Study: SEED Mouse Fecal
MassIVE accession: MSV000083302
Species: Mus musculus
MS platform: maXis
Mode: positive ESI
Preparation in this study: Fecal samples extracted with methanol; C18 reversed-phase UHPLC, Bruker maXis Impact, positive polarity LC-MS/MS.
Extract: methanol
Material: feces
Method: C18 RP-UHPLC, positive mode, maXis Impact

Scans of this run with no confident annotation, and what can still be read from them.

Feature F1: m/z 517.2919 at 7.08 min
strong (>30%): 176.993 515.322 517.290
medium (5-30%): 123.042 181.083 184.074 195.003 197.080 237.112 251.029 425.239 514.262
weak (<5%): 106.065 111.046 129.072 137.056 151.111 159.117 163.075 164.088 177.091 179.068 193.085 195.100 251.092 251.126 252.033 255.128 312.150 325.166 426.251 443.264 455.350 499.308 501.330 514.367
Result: Ion formula probably C24H47NaO8P+.

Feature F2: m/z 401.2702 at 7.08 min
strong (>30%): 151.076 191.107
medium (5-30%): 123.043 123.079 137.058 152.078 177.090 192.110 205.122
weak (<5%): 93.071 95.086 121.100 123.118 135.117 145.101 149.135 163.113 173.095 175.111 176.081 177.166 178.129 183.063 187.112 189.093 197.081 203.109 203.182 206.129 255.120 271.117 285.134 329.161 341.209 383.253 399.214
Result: [M+H]+ of C25H36O4; best candidate, uncertain: 11'-carboxy-gamma-tocotrienol, CC(=CCCC1(C)CCc2cc(O)c(C)c(C)c2O1)CCC=C(C)CCC(=O)O. Likely class: Prenol lipids.
Peak formulas, by exact mass: m/z 341.209 C22H29O3+ (C3H8O lost); m/z 205.122 C13H17O2+ (C12H20O2 lost); m/z 191.107 C12H15O2+; m/z 177.090 C11H13O2+; m/z 151.076 C9H11O2+; m/z 135.117 C10H15+
Possible structures for C25H36O4 [M+H]+ (probability): 11'-carboxy-gamma-tocotrienol, CC(=CCCC1(C)CCc2cc(O)c(C)c(C)c2O1)CCC=C(C)CCC(=O)O 55%; not listed 45%

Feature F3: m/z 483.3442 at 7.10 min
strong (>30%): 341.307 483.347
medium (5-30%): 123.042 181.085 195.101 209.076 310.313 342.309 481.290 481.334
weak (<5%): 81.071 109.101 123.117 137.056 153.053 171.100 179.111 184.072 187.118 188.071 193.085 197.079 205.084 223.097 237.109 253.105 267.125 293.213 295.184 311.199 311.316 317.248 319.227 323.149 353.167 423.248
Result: Fragments with one fitting formula: 123.117 C9H15+, 109.101 C8H13+. No confident formula. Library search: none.

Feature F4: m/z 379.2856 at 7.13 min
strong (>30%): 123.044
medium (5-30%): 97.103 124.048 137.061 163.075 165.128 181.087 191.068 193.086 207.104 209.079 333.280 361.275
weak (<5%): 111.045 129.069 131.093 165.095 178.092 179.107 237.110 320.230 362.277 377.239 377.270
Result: Ion formula C23H39O4+; adduct and structure open. A better scan would help confirm this.
Peak formulas, by exact mass: m/z 361.275 C23H37O3+ (H2O lost); m/z 333.280 C22H37O2+ (CH2O2 lost); m/z 193.086 C11H13O3+ (C12H26O lost); m/z 181.087 C10H13O3+ (C13H26O lost); m/z 165.128 C11H17O+; m/z 163.075 C10H11O2+; m/z 137.061 C8H9O2+; m/z 123.044 C7H7O2+; m/z 111.045 C6H7O2+

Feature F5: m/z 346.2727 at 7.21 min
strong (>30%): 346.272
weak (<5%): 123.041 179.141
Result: Probably NAE 18:2, C20H37NO2, as [M+Na]+. This ion alone may not settle the call.
Peak formulas, by exact mass: m/z 346.272 C20H37NNaO2+ (precursor); m/z 179.141 C10H20NaO+ (C10H17NO lost); m/z 123.041 C5H8NaO2+

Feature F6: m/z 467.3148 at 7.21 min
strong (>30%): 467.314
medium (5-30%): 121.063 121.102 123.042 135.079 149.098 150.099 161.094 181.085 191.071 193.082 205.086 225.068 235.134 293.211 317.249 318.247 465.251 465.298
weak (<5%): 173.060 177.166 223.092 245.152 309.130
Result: Likely formula C28H44O4 ([M+Na]+, ion C28H44NaO4+). Likely class: Prenol lipids. This ion alone may not settle the call.
Peak formulas, by exact mass: m/z 467.314 C28H44NaO4+ (precursor); m/z 317.249 C21H33O2+ (C7H11NaO2 lost); m/z 293.211 C18H29O3+ (C10H15NaO lost); m/z 235.134 C14H19O3+; m/z 205.086 C12H13O3+; m/z 193.082 C9H14NaO3+; m/z 191.071 C11H11O3+; m/z 181.085 C8H14NaO3+; m/z 173.060 C11H9O2+; m/z 161.094 C9H14NaO+; m/z 135.079 C7H12NaO+; m/z 123.042 C5H8NaO2+; m/z 121.102 C9H13+; m/z 121.063 C6H10NaO+

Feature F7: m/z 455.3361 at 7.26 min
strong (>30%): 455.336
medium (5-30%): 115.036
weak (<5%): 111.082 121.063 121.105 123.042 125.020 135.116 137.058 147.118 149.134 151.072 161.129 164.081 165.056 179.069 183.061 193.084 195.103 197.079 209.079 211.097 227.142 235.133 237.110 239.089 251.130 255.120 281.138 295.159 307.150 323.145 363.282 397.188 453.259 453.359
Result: Ion formula probably C24H48NaO6+. A better scan would help confirm this.
Peak formulas, by exact mass: m/z 455.336 C24H48NaO6+ (precursor); m/z 255.120 C11H20NaO5+; m/z 197.079 C8H14NaO4+; m/z 195.103 C11H15O3+; m/z 147.118 C11H15+; m/z 137.058 C6H10NaO2+; m/z 135.116 C10H15+; m/z 125.020 C4H6NaO3+; m/z 123.042 C5H8NaO2+; m/z 121.063 C6H10NaO+; m/z 115.036 C3H8NaO3+

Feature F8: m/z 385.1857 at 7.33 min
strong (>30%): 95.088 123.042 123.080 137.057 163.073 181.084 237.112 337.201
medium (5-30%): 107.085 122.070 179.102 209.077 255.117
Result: Ion formula C19H29O8+; adduct and structure open.

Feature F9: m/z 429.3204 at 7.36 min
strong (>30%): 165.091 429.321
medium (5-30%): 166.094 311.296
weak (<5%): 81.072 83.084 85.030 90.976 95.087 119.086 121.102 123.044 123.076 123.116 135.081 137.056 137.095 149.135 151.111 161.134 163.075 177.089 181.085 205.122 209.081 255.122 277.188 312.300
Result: Fragments with one fitting formula: 161.134 C12H17+, 135.081 C9H11O+. No confident formula. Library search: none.

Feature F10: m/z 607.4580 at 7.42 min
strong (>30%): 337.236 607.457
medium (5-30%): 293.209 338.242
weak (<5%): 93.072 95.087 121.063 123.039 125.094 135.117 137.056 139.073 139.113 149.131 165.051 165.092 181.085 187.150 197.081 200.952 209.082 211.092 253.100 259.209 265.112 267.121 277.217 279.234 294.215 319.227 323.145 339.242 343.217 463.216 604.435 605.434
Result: Ion formula probably C34H64NaO7+. A better scan would help confirm this.
Peak formulas, by exact mass: m/z 607.457 C34H64NaO7+ (precursor); m/z 277.217 C18H29O2+

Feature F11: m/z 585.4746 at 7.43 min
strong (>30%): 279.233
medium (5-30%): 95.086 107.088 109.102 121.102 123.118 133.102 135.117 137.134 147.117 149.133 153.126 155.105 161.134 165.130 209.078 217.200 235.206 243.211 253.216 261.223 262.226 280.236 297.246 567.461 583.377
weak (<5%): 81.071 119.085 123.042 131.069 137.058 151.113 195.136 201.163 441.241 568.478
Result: Ion formula probably C34H65O7+.
Peak formulas, by exact mass: m/z 567.461 C34H63O6+ (H2O lost); m/z 279.233 C18H31O2+; m/z 261.223 C18H29O+; m/z 253.216 C16H29O2+; m/z 243.211 C18H27+; m/z 235.206 C16H27O+; m/z 201.163 C15H21+; m/z 161.134 C12H17+; m/z 151.113 C10H15O+; m/z 149.133 C11H17+; m/z 147.117 C11H15+; m/z 135.117 C10H15+; m/z 123.118 C9H15+; m/z 121.102 C9H13+; m/z 119.085 C9H11+; m/z 109.102 C8H13+; m/z 95.086 C7H11+

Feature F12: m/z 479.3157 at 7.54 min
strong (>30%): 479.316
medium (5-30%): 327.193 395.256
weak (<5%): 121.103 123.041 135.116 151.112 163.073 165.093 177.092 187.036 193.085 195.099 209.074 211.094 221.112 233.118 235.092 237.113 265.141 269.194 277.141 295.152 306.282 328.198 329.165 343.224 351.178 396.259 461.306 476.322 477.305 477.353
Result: Neutral losses: H2O to 461.306. Candidate ion formulas, none certain: C23H47N2O6S+ (71% of fragment height); C26H43N2O6+ (73% of fragment height). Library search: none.

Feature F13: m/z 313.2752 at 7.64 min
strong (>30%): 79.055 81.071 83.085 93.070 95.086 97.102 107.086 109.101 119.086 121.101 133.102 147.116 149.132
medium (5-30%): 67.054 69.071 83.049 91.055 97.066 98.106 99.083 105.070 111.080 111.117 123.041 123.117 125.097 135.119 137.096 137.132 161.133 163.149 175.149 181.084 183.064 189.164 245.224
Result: Ion formula probably C19H37O3+.
Peak formulas, by exact mass: m/z 161.133 C12H17+ (C7H20O3 lost); m/z 149.132 C11H17+ (C8H20O3 lost); m/z 147.116 C11H15+ (C8H22O3 lost); m/z 137.132 C10H17+ (C9H20O3 lost); m/z 137.096 C9H13O+ (C10H24O2 lost); m/z 133.102 C10H13+ (C9H24O3 lost); m/z 125.097 C8H13O+ (C11H24O2 lost); m/z 123.117 C9H15+ (C10H22O3 lost); m/z 121.101 C9H13+ (C10H24O3 lost); m/z 119.086 C9H11+ (C10H26O3 lost); m/z 111.117 C8H15+; m/z 111.080 C7H11O+; m/z 109.101 C8H13+; m/z 107.086 C8H11+; m/z 105.070 C8H9+; m/z 97.102 C7H13+; m/z 97.066 C6H9O+; m/z 95.086 C7H11+; m/z 93.070 C7H9+; m/z 91.055 C7H7+; m/z 83.085 C6H11+; m/z 83.049 C5H7O+; m/z 81.071 C6H9+; m/z 79.055 C6H7+; m/z 67.054 C5H7+

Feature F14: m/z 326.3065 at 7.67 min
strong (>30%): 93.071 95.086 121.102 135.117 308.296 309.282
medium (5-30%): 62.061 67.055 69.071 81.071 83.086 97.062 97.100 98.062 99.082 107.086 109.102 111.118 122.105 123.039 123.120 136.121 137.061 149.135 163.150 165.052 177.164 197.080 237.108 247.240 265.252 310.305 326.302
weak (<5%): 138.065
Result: A weak lead: NAE 18:1, C20H39NO2, [M+H]+.
Peak formulas, by exact mass: m/z 326.302 C20H40NO2+ (precursor); m/z 308.296 C20H38NO+ (H2O lost); m/z 265.252 C18H33O+ (C2H7NO lost); m/z 177.164 C13H21+ (C7H19NO2 lost); m/z 135.117 C10H15+ (C10H25NO2 lost); m/z 121.102 C9H13+; m/z 111.118 C8H15+; m/z 109.102 C8H13+; m/z 107.086 C8H11+; m/z 97.100 C7H13+; m/z 95.086 C7H11+; m/z 83.086 C6H11+; m/z 81.071 C6H9+; m/z 69.071 C5H9+; m/z 67.055 C5H7+

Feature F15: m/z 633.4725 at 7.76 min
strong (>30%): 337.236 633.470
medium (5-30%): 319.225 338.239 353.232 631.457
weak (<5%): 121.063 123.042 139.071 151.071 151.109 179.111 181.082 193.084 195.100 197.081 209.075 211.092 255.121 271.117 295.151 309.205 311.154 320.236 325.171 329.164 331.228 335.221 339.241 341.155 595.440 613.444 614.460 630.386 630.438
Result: Ion formula probably C36H66NaO7+. A better scan would help confirm this.
Peak formulas, by exact mass: m/z 633.470 C36H66NaO7+ (precursor); m/z 197.081 C10H13O4+

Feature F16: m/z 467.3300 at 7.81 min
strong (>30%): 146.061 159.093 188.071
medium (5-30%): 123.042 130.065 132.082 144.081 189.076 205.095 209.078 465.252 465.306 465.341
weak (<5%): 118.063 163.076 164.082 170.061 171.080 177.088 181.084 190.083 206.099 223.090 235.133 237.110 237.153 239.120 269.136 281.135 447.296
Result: A weak lead: FA 18:2 amide of tryptophan, C29H42N2O3, [M+H]+. A better scan would help confirm this.
Peak formulas, by exact mass: m/z 188.071 C11H10NO2+; m/z 159.093 C10H11N2+; m/z 146.061 C9H8NO+; m/z 144.081 C10H10N+; m/z 132.082 C9H10N+; m/z 130.065 C9H8N+
